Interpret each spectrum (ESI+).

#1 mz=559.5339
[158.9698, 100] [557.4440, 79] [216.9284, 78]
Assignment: Reads as inorganic or metal-containing ion. This scan alone may not settle the call. tR 11.6 min.

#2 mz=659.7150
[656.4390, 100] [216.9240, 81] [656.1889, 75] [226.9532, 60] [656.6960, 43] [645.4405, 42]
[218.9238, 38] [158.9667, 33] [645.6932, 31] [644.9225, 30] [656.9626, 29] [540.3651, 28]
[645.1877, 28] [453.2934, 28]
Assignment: Reads as inorganic or metal-containing ion. tR 12.1 min.

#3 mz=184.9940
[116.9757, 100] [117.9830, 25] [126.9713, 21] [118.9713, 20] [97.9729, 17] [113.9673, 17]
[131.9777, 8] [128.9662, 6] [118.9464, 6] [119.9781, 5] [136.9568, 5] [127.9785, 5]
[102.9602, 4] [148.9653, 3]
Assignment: Reads as inorganic or metal-containing ion. tR 12.4 min.

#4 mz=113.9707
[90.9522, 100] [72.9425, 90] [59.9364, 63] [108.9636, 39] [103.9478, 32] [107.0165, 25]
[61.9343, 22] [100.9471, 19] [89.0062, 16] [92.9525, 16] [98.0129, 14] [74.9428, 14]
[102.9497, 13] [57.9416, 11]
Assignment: Reads as inorganic or metal-containing ion. tR 12.4 min.

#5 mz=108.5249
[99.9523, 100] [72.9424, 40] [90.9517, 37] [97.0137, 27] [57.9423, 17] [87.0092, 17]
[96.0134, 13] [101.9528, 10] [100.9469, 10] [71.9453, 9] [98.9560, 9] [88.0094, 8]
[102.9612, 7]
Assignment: Reads as inorganic or metal-containing ion. tR 12.4 min.

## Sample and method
Organism: Mus musculus
Mass spectrometer: impact
Time: day 90 post-infection
Material: feces
Infection phase: post
Extract: 50% methanol
Treatment: uninfected control
Health: healthy
Method: LC-MS C18 positive ESI, maXis Impact
Latitude and longitude as deposited: 32.84 N, 117.26 W
